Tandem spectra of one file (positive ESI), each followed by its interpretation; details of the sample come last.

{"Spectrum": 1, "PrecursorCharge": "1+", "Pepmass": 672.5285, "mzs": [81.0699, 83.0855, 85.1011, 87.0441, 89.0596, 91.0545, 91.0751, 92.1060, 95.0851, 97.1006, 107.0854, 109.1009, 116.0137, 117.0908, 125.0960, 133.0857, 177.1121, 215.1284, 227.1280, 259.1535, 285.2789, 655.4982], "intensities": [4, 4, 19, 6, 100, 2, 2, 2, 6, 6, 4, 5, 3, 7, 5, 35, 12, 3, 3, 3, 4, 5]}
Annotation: Low-mass fragments fit 133.0857 C6H13O3+, 117.0908 C6H13O2+, 97.1006 C7H13+, 95.0851 C7H11+, 89.0596 C4H9O2+, 87.0441 C4H7O2+, 85.1011 C6H13+. Commonly read as 133.0857 (polyethylene glycol unit), 89.0596 (polyethylene glycol unit), though other structures fit. No confident formula. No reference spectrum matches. It comes off at 7.2 min.

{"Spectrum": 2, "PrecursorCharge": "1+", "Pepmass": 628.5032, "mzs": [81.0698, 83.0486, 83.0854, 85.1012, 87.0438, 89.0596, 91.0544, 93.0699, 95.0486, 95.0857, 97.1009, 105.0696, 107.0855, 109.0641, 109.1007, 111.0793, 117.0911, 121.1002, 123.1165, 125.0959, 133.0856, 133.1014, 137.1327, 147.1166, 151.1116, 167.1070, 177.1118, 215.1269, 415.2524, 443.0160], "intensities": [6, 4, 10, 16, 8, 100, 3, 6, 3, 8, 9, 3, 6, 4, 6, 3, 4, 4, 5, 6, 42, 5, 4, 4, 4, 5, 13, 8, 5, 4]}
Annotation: Low-mass fragments fit 167.1070 C10H15O2+, 133.1014 C10H13+, 133.0856 C6H13O3+, 109.1007 C8H13+, 107.0855 C8H11+, 97.1009 C7H13+, 95.0857 C7H11+, 93.0699 C7H9+, 89.0596 C4H9O2+, 87.0438 C4H7O2+, 85.1012 C6H13+, 83.0854 C6H11+, 81.0698 C6H9+. Commonly read as 133.0856 (polyethylene glycol unit), 89.0596 (polyethylene glycol unit), though other structures fit. No confident formula. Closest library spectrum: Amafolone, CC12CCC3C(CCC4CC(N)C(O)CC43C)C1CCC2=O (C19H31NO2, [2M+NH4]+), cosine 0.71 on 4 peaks; too weak to name it. It comes off at 7.2 min.

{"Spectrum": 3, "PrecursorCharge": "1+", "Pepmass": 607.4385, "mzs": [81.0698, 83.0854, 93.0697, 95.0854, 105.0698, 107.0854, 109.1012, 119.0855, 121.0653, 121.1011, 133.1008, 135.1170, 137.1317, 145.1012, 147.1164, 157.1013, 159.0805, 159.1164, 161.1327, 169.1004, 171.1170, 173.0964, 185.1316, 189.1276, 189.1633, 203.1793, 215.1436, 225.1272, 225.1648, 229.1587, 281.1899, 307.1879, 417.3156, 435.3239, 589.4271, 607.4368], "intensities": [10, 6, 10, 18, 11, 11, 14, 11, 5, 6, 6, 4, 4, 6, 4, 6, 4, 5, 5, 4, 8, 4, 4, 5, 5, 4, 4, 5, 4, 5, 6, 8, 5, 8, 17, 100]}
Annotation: Neutral losses: H2O to 589.4271. Low-mass fragments fit 171.1170 C13H15+, 169.1004 C13H13+, 161.1327 C12H17+, 159.1164 C12H15+, 157.1013 C12H13+, 147.1164 C11H15+, 145.1012 C11H13+, 135.1170 C10H15+, 133.1008 C10H13+, 119.0855 C9H11+, 109.1012 C8H13+, 107.0854 C8H11+, 105.0698 C8H9+, 95.0854 C7H11+, 93.0697 C7H9+, 83.0854 C6H11+, 81.0698 C6H9+. Candidate ion formulas, none certain: C38H60N2O2P+ 0.09. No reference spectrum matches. It comes off at 7.3 min.

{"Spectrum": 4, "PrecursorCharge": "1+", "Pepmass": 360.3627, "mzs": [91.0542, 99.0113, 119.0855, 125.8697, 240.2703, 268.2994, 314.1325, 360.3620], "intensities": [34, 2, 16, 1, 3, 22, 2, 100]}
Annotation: [M]+ of C25H46N; a weak lead is (4-ethylphenyl)methyl-dimethyl-tetradecylazanium, CCCCCCCCCCCCCC[N+](C)(C)Cc1ccc(CC)cc1 or something close to it. Class: Benzene and substituted derivatives. It comes off at 7.5 min.
Possible structures for C25H46N [M]+ (probability): (4-ethylphenyl)methyl-dimethyl-tetradecylazanium, CCCCCCCCCCCCCC[N+](C)(C)Cc1ccc(CC)cc1, p=48%; Cetalkonium, CCCCCCCCCCCCCCCC[N+](C)(C)Cc1ccccc1, p=13%; something else, p=39%
Peak assignments: 91.0542 C7H7+; 119.0855 C9H11+; 268.2994 C18H38N+ (loss of C7H8); 360.3620 C25H46N+ precursor

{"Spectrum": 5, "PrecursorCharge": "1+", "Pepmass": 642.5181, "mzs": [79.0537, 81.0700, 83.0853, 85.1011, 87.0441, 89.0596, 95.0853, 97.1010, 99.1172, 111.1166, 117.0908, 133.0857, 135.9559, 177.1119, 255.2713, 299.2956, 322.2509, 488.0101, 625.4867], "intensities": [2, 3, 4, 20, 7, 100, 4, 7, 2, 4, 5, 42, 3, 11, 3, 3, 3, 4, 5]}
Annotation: Low-mass fragments fit 133.0857 C6H13O3+, 117.0908 C6H13O2+, 97.1010 C7H13+, 89.0596 C4H9O2+, 87.0441 C4H7O2+, 85.1011 C6H13+. Commonly read as 133.0857 (polyethylene glycol unit), 89.0596 (polyethylene glycol unit), though other structures fit. No confident formula. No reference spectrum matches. It comes off at 7.5 min.

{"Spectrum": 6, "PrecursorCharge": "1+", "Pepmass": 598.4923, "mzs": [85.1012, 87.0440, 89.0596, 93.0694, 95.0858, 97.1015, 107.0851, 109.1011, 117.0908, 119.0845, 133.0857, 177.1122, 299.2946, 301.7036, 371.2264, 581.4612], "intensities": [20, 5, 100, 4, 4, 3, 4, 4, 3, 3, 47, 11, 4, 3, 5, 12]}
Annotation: Low-mass fragments fit 133.0857 C6H13O3+, 89.0596 C4H9O2+, 85.1012 C6H13+. Commonly read as 133.0857 (polyethylene glycol unit), 89.0596 (polyethylene glycol unit), though other structures fit. No confident formula. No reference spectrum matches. It comes off at 7.6 min.

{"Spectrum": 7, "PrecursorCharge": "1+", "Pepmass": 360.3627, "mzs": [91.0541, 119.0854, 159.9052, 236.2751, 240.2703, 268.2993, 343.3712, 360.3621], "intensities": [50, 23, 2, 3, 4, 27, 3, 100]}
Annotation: [M]+ of C25H46N; a weak lead is (4-ethylphenyl)methyl-dimethyl-tetradecylazanium, CCCCCCCCCCCCCC[N+](C)(C)Cc1ccc(CC)cc1 or something close to it. Class: Benzene and substituted derivatives. It comes off at 7.6 min.
Possible structures for C25H46N [M]+ (probability): (4-ethylphenyl)methyl-dimethyl-tetradecylazanium, CCCCCCCCCCCCCC[N+](C)(C)Cc1ccc(CC)cc1, p=48%; Cetalkonium, CCCCCCCCCCCCCCCC[N+](C)(C)Cc1ccccc1, p=13%; something else, p=39%
Peak assignments: 91.0541 C7H7+; 119.0854 C9H11+; 268.2993 C18H38N+ (loss of C7H8); 360.3621 C25H46N+ precursor

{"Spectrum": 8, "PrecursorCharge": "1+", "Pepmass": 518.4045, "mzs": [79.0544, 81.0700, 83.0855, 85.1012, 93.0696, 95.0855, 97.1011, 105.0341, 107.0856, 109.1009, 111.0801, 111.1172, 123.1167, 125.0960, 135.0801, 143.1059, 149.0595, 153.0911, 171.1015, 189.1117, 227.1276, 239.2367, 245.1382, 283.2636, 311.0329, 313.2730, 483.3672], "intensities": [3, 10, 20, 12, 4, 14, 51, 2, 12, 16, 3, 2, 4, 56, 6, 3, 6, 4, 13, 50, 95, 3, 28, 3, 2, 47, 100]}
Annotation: Best ion formula, uncertain: C28H56NO7+. It comes off at 7.8 min.
Peak assignments: 81.0700 C6H9+; 83.0855 C6H11+; 85.1012 C6H13+; 93.0696 C7H9+; 95.0855 C7H11+; 97.1011 C7H13+; 107.0856 C8H11+; 109.1009 C8H13+; 123.1167 C9H15+; 149.0595 C9H9O2+; 171.1015 C9H15O3+; 189.1117 C9H17O4+; 227.1276 C12H19O4+; 245.1382 C12H21O5+; 313.2730 C19H37O3+; 483.3672 C28H51O6+ (loss of H2O + NH3)

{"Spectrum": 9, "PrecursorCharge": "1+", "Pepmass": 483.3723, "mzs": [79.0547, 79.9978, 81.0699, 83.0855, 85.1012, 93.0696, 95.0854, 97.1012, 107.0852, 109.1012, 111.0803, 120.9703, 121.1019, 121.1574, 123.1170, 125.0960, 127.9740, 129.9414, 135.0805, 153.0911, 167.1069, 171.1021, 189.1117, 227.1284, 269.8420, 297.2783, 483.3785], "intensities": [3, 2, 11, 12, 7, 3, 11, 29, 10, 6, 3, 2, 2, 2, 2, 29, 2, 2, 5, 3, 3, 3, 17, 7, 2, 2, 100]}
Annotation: Low-mass fragments fit 167.1069 C10H15O2+, 153.0911 C9H13O2+, 123.1170 C9H15+, 111.0803 C7H11O+, 109.1012 C8H13+, 107.0852 C8H11+, 97.1012 C7H13+, 95.0854 C7H11+, 93.0696 C7H9+, 85.1012 C6H13+, 83.0855 C6H11+, 81.0699 C6H9+. No confident formula. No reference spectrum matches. It comes off at 7.8 min.

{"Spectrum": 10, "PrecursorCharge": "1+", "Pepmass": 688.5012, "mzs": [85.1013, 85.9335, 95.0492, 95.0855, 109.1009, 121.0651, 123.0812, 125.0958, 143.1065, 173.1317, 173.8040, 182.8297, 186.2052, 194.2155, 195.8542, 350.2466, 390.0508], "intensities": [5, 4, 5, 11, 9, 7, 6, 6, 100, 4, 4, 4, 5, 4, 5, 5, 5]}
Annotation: Low-mass fragments fit 143.1065 C8H15O2+, 121.0651 C8H9O+, 109.1009 C8H13+, 95.0855 C7H11+, 95.0492 C6H7O+. No confident formula. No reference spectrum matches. It comes off at 7.8 min.

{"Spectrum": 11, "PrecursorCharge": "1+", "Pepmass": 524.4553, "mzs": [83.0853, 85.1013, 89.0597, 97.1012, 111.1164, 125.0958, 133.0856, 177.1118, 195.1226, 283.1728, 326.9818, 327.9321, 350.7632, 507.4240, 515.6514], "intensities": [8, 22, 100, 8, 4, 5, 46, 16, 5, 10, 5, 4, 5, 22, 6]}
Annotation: Low-mass fragments fit 133.0856 C6H13O3+, 97.1012 C7H13+, 89.0597 C4H9O2+, 85.1013 C6H13+, 83.0853 C6H11+. Commonly read as 133.0856 (polyethylene glycol unit), 89.0597 (polyethylene glycol unit), though other structures fit. No confident formula. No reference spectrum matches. It comes off at 7.9 min.

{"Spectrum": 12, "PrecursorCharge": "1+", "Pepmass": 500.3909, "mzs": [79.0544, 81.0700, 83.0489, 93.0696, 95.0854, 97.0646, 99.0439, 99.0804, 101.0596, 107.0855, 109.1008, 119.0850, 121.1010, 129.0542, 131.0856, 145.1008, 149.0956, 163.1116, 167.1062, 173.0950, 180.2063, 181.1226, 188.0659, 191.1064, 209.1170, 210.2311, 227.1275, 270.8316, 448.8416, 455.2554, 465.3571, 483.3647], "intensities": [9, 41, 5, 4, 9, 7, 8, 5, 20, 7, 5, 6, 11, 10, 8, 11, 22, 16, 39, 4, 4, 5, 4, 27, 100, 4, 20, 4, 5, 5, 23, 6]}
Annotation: Best ion formula, uncertain: C26H55NNaO6+. This ion alone may not settle the call. It comes off at 8.0 min.
Peak assignments: 79.0544 C6H7+; 81.0700 C6H9+; 83.0489 C5H7O+; 93.0696 C7H9+; 95.0854 C7H11+; 97.0646 C6H9O+; 99.0439 C5H7O2+; 99.0804 C6H11O+; 101.0596 C5H9O2+; 107.0855 C8H11+; 109.1008 C8H13+; 119.0850 C9H11+; 129.0542 C6H9O3+; 131.0856 C10H11+; 145.1008 C11H13+; 149.0956 C10H13O+; 163.1116 C11H15O+; 167.1062 C10H15O2+; 173.0950 C12H13O+; 181.1226 C11H17O2+; 191.1064 C12H15O2+; 209.1170 C12H17O3+; 227.1275 C12H19O4+; 483.3647 C26H52NaO6+ (loss of NH3)

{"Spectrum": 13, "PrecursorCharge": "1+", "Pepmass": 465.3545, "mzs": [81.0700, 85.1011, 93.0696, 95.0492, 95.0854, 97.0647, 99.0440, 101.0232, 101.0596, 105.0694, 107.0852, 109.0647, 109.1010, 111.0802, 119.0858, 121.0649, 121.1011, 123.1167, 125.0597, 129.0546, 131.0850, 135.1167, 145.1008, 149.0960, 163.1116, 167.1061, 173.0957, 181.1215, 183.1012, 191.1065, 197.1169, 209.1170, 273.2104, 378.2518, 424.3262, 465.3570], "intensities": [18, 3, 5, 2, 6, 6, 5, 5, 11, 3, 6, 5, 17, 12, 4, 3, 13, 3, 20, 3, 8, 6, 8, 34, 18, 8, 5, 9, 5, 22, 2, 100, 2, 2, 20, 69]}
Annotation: Low-mass fragments fit 163.1116 C11H15O+, 149.0960 C10H13O+, 145.1008 C11H13+, 135.1167 C10H15+, 131.0850 C10H11+, 125.0597 C7H9O2+, 111.0802 C7H11O+, 109.1010 C8H13+, 107.0852 C8H11+, 101.0596 C5H9O2+, 101.0232 C4H5O3+, 97.0647 C6H9O+, 95.0854 C7H11+, 93.0696 C7H9+, 81.0700 C6H9+. No confident formula. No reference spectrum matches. It comes off at 8.1 min.

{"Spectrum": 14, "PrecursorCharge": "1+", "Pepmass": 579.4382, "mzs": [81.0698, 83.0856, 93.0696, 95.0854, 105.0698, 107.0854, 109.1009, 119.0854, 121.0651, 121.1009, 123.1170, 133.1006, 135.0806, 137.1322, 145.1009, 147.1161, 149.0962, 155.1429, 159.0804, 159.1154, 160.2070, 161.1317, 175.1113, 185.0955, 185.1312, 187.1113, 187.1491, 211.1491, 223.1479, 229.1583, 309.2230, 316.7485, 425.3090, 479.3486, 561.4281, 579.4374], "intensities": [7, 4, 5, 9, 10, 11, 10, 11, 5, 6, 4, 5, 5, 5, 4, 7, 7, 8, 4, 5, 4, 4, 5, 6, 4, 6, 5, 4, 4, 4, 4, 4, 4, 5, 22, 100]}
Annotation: Best ion formula, uncertain: C38H59O4+. A better scan would help confirm this. It comes off at 8.2 min.
Peak assignments: 81.0698 C6H9+; 83.0856 C6H11+; 93.0696 C7H9+; 95.0854 C7H11+; 105.0698 C8H9+; 107.0854 C8H11+; 109.1009 C8H13+; 119.0854 C9H11+; 121.0651 C8H9O+; 123.1170 C9H15+; 133.1006 C10H13+; 137.1322 C10H17+; 145.1009 C11H13+; 147.1161 C11H15+; 149.0962 C10H13O+; 155.1429 C10H19O+; 159.0804 C11H11O+; 161.1317 C12H17+; 175.1113 C12H15O+; 185.0955 C13H13O+; 187.1113 C13H15O+; 223.1479 C17H19+; 229.1583 C16H21O+; 561.4281 C38H57O3+ (loss of H2O); 579.4374 C38H59O4+ precursor

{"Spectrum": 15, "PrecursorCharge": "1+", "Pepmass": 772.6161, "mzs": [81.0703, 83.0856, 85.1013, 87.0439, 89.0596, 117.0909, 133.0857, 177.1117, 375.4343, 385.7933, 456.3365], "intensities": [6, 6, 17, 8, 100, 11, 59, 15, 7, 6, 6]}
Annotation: [M+NH4]+ of C40H82O12; probably CCCCCCCCCCCCCCCCCCOCCOCCOCCOCCOCCOCCOCCOCCOCCOCCOCCO or a near isomer. Class: Organooxygen compounds. It comes off at 8.3 min.
Possible structures for C40H82O12 [M+NH4]+ (probability): CCCCCCCCCCCCCCCCCCOCCOCCOCCOCCOCCOCCOCCOCCOCCOCCOCCO, p=71%; something else, p=29%
Peak assignments: 81.0703 C6H9+; 83.0856 C6H11+; 85.1013 C6H13+; 87.0439 C4H7O2+; 89.0596 C4H9O2+; 117.0909 C6H13O2+; 133.0857 C6H13O3+; 177.1117 C8H17O4+

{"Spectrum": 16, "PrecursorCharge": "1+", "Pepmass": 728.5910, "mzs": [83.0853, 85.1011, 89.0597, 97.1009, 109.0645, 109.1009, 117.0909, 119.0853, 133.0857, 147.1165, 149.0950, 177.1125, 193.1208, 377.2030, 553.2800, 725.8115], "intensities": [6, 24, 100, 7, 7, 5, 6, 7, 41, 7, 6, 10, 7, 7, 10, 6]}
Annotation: Low-mass fragments fit 147.1165 C11H15+, 133.0857 C6H13O3+, 119.0853 C9H11+, 117.0909 C6H13O2+, 109.1009 C8H13+, 109.0645 C7H9O+, 97.1009 C7H13+, 89.0597 C4H9O2+, 85.1011 C6H13+, 83.0853 C6H11+. Commonly read as 133.0857 (polyethylene glycol unit), 89.0597 (polyethylene glycol unit), though other structures fit. No confident formula. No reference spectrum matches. It comes off at 8.4 min.

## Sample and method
Species named by the depositors: Homo sapiens
Mass spectrometer: Q Exactive
Setting: house
Extract: ethanol
Material: surface swab
Dataset: Homechem LCMS data
Tags: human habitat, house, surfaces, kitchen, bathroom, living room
